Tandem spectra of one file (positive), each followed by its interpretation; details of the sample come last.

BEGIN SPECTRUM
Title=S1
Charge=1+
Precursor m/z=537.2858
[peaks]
- (81.9926, 1.4) [C3NO2+]
- (225.9141, 1.6)
- (228.8790, 1.6)
- (422.2481, 4.0) [C30H32NO+]
- (435.7997, 1.6)
- (436.2599, 3.2)
- (437.2713, 12.0)
- (464.2502, 2.0)
- (493.2239, 2.0) [C30H29N4O3+ loss of C3H8]
- (509.2912, 28.5) [C32H37N4O2+ loss of CO]
- (522.2625, 5.3) [C32H34N4O3+•]
- (537.2853, 100.0) [precursor]
END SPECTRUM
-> Ion C33H37N4O3+, likely [M+H]+ of C33H36N4O3; structure open. Likely class: Tetrapyrroles and derivatives. Estimated probability 0.71. RT 6.8 min.
Candidates for C33H36N4O3 [M+H]+, with the chance of each: C=Cc1c(C)c2[nH]c1=CC1=NC(=Cc3[nH]c4c(c3C)C(=O)OC(=O)C4C3N=C(C=2)C(C)C3CCC)C(CC)=C1C (13%) | C=Cc1c(C)c2cc3nc(c(C)c4nc(cc5[nH]c(cc1[nH]2)c(C)c5CC)C(C)=C4)C(CCC(=O)OC=O)C3C (10%) | C=Cc1c2[nH]c(c1C)C=C1NC(=C3CC(=O)OC(=O)c4c3[nH]c(c4C)C=c3[nH]c(c(C)c3CC)=C2)C(CC)C1C (4%) | other (73%)

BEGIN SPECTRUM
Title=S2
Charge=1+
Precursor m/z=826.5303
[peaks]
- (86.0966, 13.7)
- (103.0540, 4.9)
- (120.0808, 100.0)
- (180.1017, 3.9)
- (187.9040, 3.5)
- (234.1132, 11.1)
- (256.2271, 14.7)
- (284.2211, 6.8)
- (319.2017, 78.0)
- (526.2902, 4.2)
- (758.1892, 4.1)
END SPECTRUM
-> Low-mass fragments fit 120.0808 C8H10N+, 86.0966 C5H12N+. RT 7.0 min.

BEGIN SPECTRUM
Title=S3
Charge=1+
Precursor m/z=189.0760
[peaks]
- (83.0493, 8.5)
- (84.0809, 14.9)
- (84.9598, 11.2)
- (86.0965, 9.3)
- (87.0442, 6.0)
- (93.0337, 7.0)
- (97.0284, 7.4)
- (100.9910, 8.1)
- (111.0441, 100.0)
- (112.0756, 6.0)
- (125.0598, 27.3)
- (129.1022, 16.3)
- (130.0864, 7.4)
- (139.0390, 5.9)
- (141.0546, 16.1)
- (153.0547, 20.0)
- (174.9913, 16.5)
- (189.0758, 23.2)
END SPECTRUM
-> Mass differences fit 2 H2O to 153.0547, CH2O2 + H2O to 125.0598. Low-mass fragments fit 141.0546 C7H9O3+, 125.0598 C7H9O2+, 112.0756 C6H10NO+, 111.0441 C6H7O2+, 97.0284 C5H5O2+, 87.0442 C4H7O2+, 84.0809 C5H10N+, 83.0493 C5H7O+. RT 0.4 min.

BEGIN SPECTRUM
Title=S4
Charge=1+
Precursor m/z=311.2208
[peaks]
- (79.0544, 19.1) [C6H7+]
- (81.0701, 31.0) [C6H9+]
- (93.0699, 29.6) [C7H9+]
- (95.0855, 34.1) [C7H11+]
- (97.1011, 13.9) [C7H13+]
- (105.0698, 12.5) [C8H9+]
- (107.0855, 50.3) [C8H11+]
- (109.1012, 40.6) [C8H13+]
- (121.1012, 32.9) [C9H13+]
- (125.0962, 27.2) [C8H13O+]
- (133.1012, 17.3) [C10H13+]
- (135.1168, 48.7) [C10H15+]
- (147.1167, 15.8) [C11H15+]
- (149.1325, 24.7) [C11H17+]
- (187.1482, 14.6)
- (259.2057, 32.4)
- (277.2162, 100.0)
- (295.2265, 20.0)
END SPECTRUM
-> Composition C18H31O4+; not identified further. Estimated probability 1.00. RT 4.1 min.

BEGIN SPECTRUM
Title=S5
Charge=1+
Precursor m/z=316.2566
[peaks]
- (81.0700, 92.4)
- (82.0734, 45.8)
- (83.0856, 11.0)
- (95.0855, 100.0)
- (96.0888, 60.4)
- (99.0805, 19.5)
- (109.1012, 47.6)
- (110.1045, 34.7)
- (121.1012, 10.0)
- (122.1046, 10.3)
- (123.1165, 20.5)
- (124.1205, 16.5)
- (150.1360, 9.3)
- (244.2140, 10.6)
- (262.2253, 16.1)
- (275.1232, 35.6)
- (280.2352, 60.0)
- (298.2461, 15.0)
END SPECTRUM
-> Best ion formula, uncertain: C18H35O4+. The selected precursor is its M+1 isotope peak. RT 4.0 min.

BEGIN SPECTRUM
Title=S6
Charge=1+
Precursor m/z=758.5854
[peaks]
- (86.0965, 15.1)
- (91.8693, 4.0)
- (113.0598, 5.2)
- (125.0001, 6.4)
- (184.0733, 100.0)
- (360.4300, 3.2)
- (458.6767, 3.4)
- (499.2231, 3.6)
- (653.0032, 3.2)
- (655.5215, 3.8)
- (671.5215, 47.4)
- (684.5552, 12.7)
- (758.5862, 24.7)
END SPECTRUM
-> Low-mass fragments fit 113.0598 C6H9O2+, 86.0965 C5H12N+. Ranked ion formulas (unconfirmed): C46H81NO5P+ 0.37. RT 8.3 min.

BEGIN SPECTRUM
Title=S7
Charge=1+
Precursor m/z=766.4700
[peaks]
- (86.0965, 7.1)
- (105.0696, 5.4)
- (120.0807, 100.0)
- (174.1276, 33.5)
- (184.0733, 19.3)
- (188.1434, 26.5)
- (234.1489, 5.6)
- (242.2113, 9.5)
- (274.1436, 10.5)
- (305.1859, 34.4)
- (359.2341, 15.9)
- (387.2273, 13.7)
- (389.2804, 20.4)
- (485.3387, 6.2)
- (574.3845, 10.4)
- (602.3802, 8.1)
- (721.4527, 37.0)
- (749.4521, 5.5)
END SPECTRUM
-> Low-mass fragments fit 174.1276 C12H16N+, 120.0807 C8H10N+, 105.0696 C8H9+, 86.0965 C5H12N+. RT 7.1 min.

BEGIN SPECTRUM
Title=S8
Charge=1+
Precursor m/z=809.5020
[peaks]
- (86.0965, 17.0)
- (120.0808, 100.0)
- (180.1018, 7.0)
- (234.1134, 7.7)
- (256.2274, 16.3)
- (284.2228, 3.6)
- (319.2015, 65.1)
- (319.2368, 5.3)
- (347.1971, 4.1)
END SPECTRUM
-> Low-mass fragments fit 120.0808 C8H10N+, 86.0965 C5H12N+. RT 7.0 min.

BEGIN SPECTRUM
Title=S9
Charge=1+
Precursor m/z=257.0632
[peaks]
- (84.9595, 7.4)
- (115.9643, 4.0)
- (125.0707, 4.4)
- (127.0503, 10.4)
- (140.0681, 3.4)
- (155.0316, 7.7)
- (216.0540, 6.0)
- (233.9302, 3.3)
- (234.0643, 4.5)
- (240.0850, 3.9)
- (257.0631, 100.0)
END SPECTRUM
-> Best ion formula, uncertain: C9H14NaO7+. This scan alone may not settle the call. RT 0.5 min.

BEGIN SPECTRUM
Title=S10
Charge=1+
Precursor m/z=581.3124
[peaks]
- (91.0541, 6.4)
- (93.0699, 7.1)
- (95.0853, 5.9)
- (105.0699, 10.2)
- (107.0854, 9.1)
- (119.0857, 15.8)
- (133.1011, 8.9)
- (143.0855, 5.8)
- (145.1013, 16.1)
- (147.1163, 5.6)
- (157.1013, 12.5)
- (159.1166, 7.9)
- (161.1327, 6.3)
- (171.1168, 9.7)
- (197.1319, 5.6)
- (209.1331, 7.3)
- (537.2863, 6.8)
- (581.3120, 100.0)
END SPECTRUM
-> Low-mass fragments fit 171.1168 C13H15+, 161.1327 C12H17+, 159.1166 C12H15+, 157.1013 C12H13+, 147.1163 C11H15+, 145.1013 C11H13+, 143.0855 C11H11+, 133.1011 C10H13+, 119.0857 C9H11+, 107.0854 C8H11+, 105.0699 C8H9+, 95.0853 C7H11+, 93.0699 C7H9+, 91.0541 C7H7+. Ranked ion formulas (unconfirmed): C34H45O8+ 0.44. RT 6.4 min.

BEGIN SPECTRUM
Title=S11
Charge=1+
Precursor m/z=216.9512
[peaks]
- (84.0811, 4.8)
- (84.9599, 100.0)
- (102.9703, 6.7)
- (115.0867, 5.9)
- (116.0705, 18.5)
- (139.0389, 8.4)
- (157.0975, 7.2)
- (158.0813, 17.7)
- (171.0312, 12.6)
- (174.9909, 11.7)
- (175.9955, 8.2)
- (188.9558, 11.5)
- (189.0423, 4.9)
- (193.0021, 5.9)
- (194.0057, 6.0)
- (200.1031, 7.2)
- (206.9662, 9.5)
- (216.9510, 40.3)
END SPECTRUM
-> Reads as inorganic or metal-containing ion. This scan alone may not settle the call. Estimated probability 0.78. RT 0.4 min.

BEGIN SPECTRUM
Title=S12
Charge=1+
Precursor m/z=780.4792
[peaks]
- (86.0964, 32.2) [C5H12N+]
- (105.0698, 5.1) [C8H9+]
- (120.0807, 100.0) [C8H10N+]
- (184.0732, 99.3) [C5H15NO4P+]
- (188.1433, 49.8) [C13H18N+]
- (234.1489, 6.6) [C14H20NO2+]
- (252.1439, 10.2) [C10H22NO6+]
- (256.2268, 9.7) [C15H30NO2+]
- (288.1598, 11.5) [C17H22NO3+]
- (305.1860, 30.4)
- (333.1805, 6.2)
- (373.2482, 15.9)
- (386.2702, 6.1) [C24H36NO3+]
- (401.2436, 8.1)
- (403.2962, 17.1) [C22H44O4P+]
- (588.4014, 6.9) [C31H59NO7P+]
- (735.4702, 35.3)
- (763.4595, 5.9)
END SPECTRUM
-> Probably PS 36:6, C42H70NO10P, as [M+H]+. Estimated probability 0.77. RT 7.6 min.

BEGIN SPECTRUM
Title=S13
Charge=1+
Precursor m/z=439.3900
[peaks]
- (81.0699, 3.4) [C6H9+]
- (83.0856, 8.2) [C6H11+]
- (95.0854, 4.7) [C7H11+]
- (97.1012, 7.1) [C7H13+]
- (97.9142, 2.2)
- (109.1014, 2.6)
- (111.1168, 3.1) [C8H15+]
- (116.0703, 6.7) [C5H10NO2+]
- (121.1010, 4.1) [C9H13+]
- (135.1168, 4.9) [C10H15+]
- (265.2525, 11.3) [C18H33O+]
- (282.2801, 3.5) [C18H36NO+]
- (334.3089, 2.6)
- (336.3268, 3.6) [C22H42NO+]
- (380.3160, 68.0) [C23H42NO3+ loss of C3H9N]
- (439.3893, 100.0) [precursor]
END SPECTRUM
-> Composition C26H51N2O3+; not identified further. This scan alone may not settle the call. Estimated probability 0.92. RT 5.3 min.

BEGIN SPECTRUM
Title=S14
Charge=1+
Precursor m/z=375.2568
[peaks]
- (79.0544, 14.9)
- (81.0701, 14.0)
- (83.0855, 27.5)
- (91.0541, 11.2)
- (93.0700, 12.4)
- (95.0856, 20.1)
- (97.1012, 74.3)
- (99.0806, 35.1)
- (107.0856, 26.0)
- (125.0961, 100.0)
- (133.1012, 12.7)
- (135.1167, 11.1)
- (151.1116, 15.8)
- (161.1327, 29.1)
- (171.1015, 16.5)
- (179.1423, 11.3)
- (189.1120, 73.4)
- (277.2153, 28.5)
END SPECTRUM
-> Ranked ion formulas (unconfirmed): C20H39O4S+ 0.53. If right, neutral C20H38O4S, [M+H]+. Under C20H39O4S+: fragments: 277.2153 C18H29O2+, 189.1120 C9H17O4+, 179.1423 C12H19O+, 171.1015 C9H15O3+, 161.1327 C12H17+, 151.1116 C10H15O+, 135.1167 C10H15+, 133.1012 C10H13+, 125.0961 C8H13O+, 107.0856 C8H11+, 99.0806 C6H11O+, 97.1012 C7H13+, 95.0856 C7H11+, 93.0700 C7H9+, 91.0541 C7H7+, 83.0855 C6H11+, 81.0701 C6H9+, 79.0544 C6H7+. RT 3.3 min.

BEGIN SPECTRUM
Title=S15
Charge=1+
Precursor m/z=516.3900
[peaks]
- (104.1071, 8.3) [C5H14NO+]
- (118.0863, 23.3) [C5H12NO2+]
- (252.1441, 100.0) [C10H22NO6+]
- (454.3893, 5.4) [C27H52NO4+ loss of CH2O3]
- (498.3799, 32.2) [C28H52NO6+ loss of H2O]
- (516.3898, 53.8) [precursor]
END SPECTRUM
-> Tentatively LDGCC 18:1, CCCCCCCCC=CCCCCCCCC(=O)OCC(O)COC(OCC[N+](C)(C)C)C(=O)[O-] or a related isomer (C28H53NO7, [M+H]+). Estimated probability 0.69. RT 5.2 min.
Candidates for C28H53NO7 [M+H]+, with the chance of each: LDGCC 18:1, CCCCCCCCC=CCCCCCCCC(=O)OCC(O)COC(OCC[N+](C)(C)C)C(=O)[O-] (28%) | other (72%)

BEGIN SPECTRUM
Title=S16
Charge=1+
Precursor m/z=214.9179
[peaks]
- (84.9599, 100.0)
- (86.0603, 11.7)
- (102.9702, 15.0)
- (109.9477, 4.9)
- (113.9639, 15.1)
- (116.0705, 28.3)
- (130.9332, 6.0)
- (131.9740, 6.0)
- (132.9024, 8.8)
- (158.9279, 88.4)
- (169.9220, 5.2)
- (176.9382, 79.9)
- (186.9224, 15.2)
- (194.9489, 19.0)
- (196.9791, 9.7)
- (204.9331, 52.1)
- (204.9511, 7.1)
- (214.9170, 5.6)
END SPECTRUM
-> Reads as inorganic or metal-containing ion. Estimated probability 0.80. RT 0.4 min.

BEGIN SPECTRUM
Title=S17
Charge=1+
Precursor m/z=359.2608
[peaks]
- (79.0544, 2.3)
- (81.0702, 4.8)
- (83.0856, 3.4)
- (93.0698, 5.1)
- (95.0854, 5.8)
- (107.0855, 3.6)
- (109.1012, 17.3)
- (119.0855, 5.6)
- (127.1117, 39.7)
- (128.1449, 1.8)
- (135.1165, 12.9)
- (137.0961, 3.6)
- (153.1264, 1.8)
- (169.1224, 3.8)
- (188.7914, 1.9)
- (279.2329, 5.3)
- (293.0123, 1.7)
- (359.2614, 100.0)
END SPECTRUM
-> Low-mass fragments fit 169.1224 C10H17O2+, 137.0961 C9H13O+, 135.1165 C10H15+, 127.1117 C8H15O+, 119.0855 C9H11+, 109.1012 C8H13+, 107.0855 C8H11+, 95.0854 C7H11+, 93.0698 C7H9+, 83.0856 C6H11+, 81.0702 C6H9+, 79.0544 C6H7+. Ranked ion formulas (unconfirmed): C20H39O3S+ 0.20. RT 4.0 min.

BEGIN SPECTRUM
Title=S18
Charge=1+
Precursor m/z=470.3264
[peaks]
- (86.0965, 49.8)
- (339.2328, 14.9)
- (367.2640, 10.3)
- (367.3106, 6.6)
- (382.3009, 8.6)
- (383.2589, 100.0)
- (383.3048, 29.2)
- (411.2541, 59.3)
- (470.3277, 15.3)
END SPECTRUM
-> Mass differences fit C3H9N to 411.2541. Low-mass fragments fit 86.0965 C5H12N+. RT 5.2 min.

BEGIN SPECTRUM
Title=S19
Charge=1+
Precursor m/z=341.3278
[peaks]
- (81.0699, 2.5) [C6H9+]
- (95.0855, 2.5) [C7H11+]
- (112.0822, 1.5)
- (114.1026, 18.5) [C5H12N3+]
- (115.0866, 5.0) [C5H11N2O+]
- (121.1014, 2.3) [C9H13+]
- (181.1225, 5.4)
- (199.7782, 1.7)
- (211.2061, 2.5) [C14H27O+]
- (248.0038, 1.4)
- (251.0345, 1.6)
- (281.2948, 10.7) [C18H37N2+ loss of CH4N2O]
- (282.2792, 32.1) [C18H36NO+ loss of CH5N3]
- (305.2141, 1.7)
- (305.2466, 2.1)
- (324.3008, 18.2) [C19H38N3O+ loss of NH3]
- (341.3276, 100.0) [precursor]
END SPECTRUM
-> Ion C19H41N4O+, likely [M+H]+ of C19H40N4O; structure open. Likely class: Carboximidic acids and derivatives. Estimated probability 0.98. RT 4.5 min.
Candidates for C19H40N4O [M+H]+, with the chance of each: N-[4-(diaminomethylideneamino)butyl]tetradecanamide, CCCCCCCCCCCCCC(=O)NCCCCN=C(N)N (30%) | other (70%)

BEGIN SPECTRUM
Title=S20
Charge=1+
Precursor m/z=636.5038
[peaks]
- (81.0700, 55.5) [C6H9+]
- (83.0857, 40.3) [C6H11+]
- (95.0855, 57.2) [C7H11+]
- (97.1012, 45.5) [C7H13+]
- (109.1012, 53.1) [C8H13+]
- (111.1167, 22.5) [C8H15+]
- (121.1014, 15.4) [C9H13+]
- (123.1166, 30.3) [C9H15+]
- (135.1169, 17.9) [C10H15+]
- (137.1321, 15.0) [C10H17+]
- (149.1326, 11.3) [C11H17+]
- (343.3370, 14.5) [C25H43+]
- (361.3468, 48.6)
- (385.3818, 26.8)
- (395.3883, 24.5) [C26H51O2+]
- (403.3933, 47.5)
- (421.4037, 100.0)
- (439.4151, 16.5) [C28H55O3+]
END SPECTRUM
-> Best ion formula, uncertain: C34H70NO9+. This ion alone may not settle the call. Estimated probability 0.88. RT 5.7 min.

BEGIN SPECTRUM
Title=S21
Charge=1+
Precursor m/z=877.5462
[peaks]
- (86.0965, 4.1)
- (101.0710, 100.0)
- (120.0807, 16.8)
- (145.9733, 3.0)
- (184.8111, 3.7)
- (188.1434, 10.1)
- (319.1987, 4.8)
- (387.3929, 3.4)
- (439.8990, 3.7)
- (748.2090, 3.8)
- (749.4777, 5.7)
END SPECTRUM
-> Low-mass fragments fit 120.0807 C8H10N+, 101.0710 C4H9N2O+. RT 7.8 min.

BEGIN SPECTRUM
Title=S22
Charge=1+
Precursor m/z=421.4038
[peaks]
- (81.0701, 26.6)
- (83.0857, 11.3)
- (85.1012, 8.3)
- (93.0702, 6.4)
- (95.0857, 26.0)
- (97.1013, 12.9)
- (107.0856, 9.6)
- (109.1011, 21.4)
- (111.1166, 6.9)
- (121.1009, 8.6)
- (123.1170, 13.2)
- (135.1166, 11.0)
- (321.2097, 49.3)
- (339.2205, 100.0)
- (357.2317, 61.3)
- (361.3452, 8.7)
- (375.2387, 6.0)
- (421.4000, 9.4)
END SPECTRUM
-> Low-mass fragments fit 135.1166 C10H15+, 123.1170 C9H15+, 121.1009 C9H13+, 111.1166 C8H15+, 109.1011 C8H13+, 107.0856 C8H11+, 97.1013 C7H13+, 95.0857 C7H11+, 93.0702 C7H9+, 85.1012 C6H13+, 83.0857 C6H11+, 81.0701 C6H9+. RT 5.7 min.

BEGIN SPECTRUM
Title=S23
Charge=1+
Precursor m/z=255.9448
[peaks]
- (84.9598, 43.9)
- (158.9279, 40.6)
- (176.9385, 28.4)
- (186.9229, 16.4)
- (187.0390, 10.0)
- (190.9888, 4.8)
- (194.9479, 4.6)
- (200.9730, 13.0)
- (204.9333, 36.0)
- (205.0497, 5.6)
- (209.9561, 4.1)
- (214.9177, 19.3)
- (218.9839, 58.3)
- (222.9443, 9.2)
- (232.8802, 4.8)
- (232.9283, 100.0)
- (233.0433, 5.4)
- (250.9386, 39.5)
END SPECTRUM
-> Reads as inorganic or metal-containing ion. Estimated probability 0.80. RT 0.3 min.

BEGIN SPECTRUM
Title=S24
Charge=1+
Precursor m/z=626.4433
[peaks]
- (163.1486, 7.7) [C12H19+]
- (169.0817, 5.2)
- (239.1914, 5.6)
- (311.9792, 5.6)
- (357.9177, 6.5)
- (427.6644, 6.1)
- (492.4539, 6.8)
- (510.4663, 18.7)
- (528.4783, 81.7) [C35H62NO2+ loss of H2O4S]
- (626.4453, 100.0) [precursor]
END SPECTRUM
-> Best ion formula, uncertain: C35H64NO6S+. Estimated probability 0.66. RT 7.4 min.
Candidates for C35H63NO6S [M+H]+, with the chance of each: CC(CCC(OS(=O)(=O)O)C(O)C(O)CN)C1CCC2(C)C1CCC1(C)C2CCC2C3(C)CCCC(C)(C)C3CCC21C (in silico) (9%) | CC(CCC(O)C(O)C(CN)OS(=O)(=O)O)C1CCC2(C)C1CCC1(C)C2CCC2C3(C)CCCC(C)(C)C3CCC21C (in silico) (6%) | other (85%)

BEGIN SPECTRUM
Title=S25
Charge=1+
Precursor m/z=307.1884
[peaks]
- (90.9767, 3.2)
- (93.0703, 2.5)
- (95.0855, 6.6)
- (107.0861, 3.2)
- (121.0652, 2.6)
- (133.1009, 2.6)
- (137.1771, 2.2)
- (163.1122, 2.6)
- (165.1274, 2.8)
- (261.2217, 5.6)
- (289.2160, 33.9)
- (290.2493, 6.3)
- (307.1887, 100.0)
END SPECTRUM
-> Composition C16H28NaO4+; not identified further. This ion alone may not settle the call. RT 4.1 min.

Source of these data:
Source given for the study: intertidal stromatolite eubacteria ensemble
Acquired on: Q Exactive
Preparation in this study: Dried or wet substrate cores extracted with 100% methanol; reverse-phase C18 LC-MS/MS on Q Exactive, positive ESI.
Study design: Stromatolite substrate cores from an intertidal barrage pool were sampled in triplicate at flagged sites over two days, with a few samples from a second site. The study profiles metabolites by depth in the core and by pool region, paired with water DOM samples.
Time: day 2
Core depth: top
Method: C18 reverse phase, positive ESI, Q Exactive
Setting: Middle of pool
Material: stromatolite substrate core
Extract: methanol (100%)
Dataset: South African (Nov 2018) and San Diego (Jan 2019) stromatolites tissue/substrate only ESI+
